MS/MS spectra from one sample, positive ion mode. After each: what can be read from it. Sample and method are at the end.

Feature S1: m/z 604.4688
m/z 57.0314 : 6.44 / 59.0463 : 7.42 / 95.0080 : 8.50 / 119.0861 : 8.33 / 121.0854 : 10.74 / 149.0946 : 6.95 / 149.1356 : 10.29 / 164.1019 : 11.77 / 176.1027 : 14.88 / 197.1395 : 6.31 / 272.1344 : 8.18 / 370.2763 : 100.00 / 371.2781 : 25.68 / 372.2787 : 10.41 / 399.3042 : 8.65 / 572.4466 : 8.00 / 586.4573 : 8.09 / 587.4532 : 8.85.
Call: Small ions: 121.0854 C5H13O3+, 119.0861 C9H11+. Candidate ion formulas, none certain: C35H62N3O5+ (score 0.11, explains 82%). It comes off at 307 s.

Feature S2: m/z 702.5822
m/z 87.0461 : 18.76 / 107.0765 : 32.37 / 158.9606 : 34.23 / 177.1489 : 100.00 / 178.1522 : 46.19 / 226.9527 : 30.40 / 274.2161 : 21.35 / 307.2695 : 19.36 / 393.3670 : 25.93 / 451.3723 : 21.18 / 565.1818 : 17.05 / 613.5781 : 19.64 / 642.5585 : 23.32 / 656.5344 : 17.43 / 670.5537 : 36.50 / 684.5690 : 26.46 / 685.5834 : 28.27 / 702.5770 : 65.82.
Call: Losses from the precursor: H2O to 684.5690, CH4O to 670.5537, C2H4O2 to 642.5585. It comes off at 325 s.

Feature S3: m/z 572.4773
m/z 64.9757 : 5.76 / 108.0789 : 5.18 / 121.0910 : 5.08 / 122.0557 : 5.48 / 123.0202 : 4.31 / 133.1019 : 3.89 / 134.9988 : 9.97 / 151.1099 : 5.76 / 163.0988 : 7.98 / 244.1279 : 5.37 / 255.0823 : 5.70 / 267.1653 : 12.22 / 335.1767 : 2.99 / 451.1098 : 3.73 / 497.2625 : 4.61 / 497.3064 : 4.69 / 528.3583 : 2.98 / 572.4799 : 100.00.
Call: Small ions: 133.1019 C10H13+. It comes off at 331 s.

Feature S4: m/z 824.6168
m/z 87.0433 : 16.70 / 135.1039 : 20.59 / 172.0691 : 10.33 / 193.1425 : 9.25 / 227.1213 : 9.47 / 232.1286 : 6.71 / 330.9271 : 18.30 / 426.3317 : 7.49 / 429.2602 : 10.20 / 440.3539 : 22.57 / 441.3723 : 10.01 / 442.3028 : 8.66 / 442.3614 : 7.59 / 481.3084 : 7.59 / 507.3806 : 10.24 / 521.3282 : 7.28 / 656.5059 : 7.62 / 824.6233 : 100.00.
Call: Small ions: 87.0433 C4H7O2+. It comes off at 333 s.

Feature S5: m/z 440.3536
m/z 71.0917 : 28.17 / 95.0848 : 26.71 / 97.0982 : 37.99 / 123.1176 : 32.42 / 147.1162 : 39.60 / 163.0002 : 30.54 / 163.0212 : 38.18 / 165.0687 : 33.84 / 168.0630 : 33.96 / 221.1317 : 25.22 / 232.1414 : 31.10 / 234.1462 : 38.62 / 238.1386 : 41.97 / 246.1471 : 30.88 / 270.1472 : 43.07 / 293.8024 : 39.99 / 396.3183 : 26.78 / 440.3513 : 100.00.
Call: Small ions: 123.1176 C9H15+. It comes off at 335 s.

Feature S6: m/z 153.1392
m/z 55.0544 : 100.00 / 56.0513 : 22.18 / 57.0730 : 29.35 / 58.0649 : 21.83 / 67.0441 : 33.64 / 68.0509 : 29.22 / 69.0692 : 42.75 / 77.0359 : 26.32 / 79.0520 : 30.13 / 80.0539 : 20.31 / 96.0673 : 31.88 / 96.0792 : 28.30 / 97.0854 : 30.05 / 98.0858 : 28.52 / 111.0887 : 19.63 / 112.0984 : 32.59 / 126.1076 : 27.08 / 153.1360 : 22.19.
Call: Best ion formula, uncertain: C9H17N2+. Some main peaks are unassigned, so the spectrum may be mixed. It comes off at 337 s.

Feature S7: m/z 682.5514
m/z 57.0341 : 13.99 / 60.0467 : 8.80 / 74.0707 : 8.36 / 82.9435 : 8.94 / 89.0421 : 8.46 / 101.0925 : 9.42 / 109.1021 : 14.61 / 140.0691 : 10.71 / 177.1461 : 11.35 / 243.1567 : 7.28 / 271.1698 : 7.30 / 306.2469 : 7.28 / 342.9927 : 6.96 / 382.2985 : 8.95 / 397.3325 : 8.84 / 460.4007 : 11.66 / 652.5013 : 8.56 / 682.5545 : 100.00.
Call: Small ions: 109.1021 C8H13+, 74.0707 C2H8N3+, 57.0341 C3H5O+. It comes off at 347 s.

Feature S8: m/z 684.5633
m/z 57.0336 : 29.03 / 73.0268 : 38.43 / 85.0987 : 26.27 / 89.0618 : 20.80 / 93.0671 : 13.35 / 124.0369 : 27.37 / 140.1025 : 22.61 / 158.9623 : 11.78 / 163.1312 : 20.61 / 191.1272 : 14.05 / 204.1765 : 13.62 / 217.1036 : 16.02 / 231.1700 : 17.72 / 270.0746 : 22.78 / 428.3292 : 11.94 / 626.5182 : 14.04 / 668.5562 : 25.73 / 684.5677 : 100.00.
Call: Small ions: 163.1312 C8H19O3+, 73.0268 C3H5O2+, 57.0336 C3H5O+. It comes off at 348 s.

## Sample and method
Species named by the depositors: Marine sponges, algae and tunicates
Study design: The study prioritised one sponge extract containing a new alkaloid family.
Method: UPLC-QTOF MS/MS, Agilent 6545
Material: marine sponge n-BuOH extract
Extract: n-BuOH partition of EtOH extract
Project: Marine Specimens Lab
